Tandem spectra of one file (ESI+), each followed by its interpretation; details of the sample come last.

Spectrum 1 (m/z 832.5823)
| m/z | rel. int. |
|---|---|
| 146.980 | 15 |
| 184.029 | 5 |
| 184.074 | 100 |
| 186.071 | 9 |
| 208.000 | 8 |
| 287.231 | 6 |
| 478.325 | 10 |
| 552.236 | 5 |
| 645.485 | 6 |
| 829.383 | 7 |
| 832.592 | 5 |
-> C48H83NO8P+; most likely C48H82NO8P as [M+H]+. No structure assigned. RT 422 s.
Peak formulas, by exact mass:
208.000: C5H7NO6P+
478.325: C24H49NO6P+
645.485: C36H70O7P+
832.592: C48H83NO8P+ (precursor)

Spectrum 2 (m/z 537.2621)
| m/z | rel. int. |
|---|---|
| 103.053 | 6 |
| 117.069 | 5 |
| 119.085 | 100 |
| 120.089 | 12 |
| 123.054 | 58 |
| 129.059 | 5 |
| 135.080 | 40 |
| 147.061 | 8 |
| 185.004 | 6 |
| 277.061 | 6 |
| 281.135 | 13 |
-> Candidate ion formulas, none certain: C27H41N2O7S+ 0.08. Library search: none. RT 360 s.

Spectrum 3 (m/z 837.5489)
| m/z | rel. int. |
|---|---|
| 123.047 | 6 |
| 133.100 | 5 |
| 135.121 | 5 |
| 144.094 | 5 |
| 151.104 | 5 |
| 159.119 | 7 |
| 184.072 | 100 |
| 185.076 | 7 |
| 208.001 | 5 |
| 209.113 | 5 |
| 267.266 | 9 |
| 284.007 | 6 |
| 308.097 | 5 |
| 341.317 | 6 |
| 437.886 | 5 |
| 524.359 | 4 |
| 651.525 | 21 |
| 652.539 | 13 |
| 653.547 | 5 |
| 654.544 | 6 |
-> A weak lead: PS 40:6, C46H78NO10P, [M+H]+. What was isolated is the M+1 isotope of that ion. RT 586 s.

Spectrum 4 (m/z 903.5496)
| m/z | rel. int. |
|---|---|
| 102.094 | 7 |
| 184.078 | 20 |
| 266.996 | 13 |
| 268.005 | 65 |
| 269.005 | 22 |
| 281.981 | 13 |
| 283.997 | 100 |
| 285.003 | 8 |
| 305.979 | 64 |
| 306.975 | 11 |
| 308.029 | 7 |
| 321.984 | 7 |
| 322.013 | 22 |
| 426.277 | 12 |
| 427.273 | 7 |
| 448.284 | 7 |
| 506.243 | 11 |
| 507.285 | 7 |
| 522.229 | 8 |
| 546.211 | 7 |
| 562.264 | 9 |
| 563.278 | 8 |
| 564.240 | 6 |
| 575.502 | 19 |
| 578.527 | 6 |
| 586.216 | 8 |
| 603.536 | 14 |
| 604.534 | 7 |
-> No formula scored well. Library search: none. RT 625 s.

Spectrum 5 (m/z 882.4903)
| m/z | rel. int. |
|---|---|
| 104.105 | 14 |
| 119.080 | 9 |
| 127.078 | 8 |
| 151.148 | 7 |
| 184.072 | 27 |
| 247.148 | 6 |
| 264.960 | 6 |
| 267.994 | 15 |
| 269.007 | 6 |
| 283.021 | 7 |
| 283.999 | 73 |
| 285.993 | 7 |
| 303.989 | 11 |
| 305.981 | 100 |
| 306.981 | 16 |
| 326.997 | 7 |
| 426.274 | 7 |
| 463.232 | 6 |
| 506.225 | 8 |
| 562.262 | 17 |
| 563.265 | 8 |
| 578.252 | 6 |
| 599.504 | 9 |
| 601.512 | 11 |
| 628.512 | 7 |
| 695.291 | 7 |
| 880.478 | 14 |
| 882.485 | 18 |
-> By mass alone: 151.148 C11H19+, 119.080 C4H11N2O2+. No formula scored well. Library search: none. RT 574 s.

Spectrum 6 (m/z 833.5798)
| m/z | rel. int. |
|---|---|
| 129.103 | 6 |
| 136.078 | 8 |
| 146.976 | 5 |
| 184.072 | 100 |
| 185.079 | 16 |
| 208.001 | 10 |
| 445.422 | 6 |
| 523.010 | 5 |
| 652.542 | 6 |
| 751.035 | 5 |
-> Best ion formula, uncertain: C47H82N2O8P+. This ion alone may not settle the call. RT 418 s.
Peak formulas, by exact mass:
129.103: C6H13N2O+
185.079: C9H13O4+
208.001: C5H7NO6P+
445.422: C27H57O4+

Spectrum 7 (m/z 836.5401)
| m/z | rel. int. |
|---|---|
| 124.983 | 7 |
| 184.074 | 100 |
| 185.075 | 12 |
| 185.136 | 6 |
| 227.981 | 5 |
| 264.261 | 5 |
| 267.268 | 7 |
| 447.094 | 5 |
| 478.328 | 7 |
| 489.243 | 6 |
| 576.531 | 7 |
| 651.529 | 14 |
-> C46H79NO10P+; most likely C46H78NO10P as [M+H]+. No structure assigned. RT 421 s.
Peak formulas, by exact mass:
267.268: C18H35O+
489.243: C27H38O6P+
576.531: C37H70NO3+

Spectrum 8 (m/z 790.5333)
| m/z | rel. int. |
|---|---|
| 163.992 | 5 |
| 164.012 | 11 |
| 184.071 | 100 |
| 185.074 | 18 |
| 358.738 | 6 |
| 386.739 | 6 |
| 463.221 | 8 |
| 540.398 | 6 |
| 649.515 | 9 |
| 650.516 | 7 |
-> Best ion formula, uncertain: C45H77NO8P+. RT 693 s.
Peak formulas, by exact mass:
463.221: C25H36O6P+
650.516: C42H68NO4+

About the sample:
MS platform: maXis
Run details: method: C18 reverse phase, ESI positive, maXis Impact HD; run type: blank
Project: Antibiotic Mice All Tissue
Accession: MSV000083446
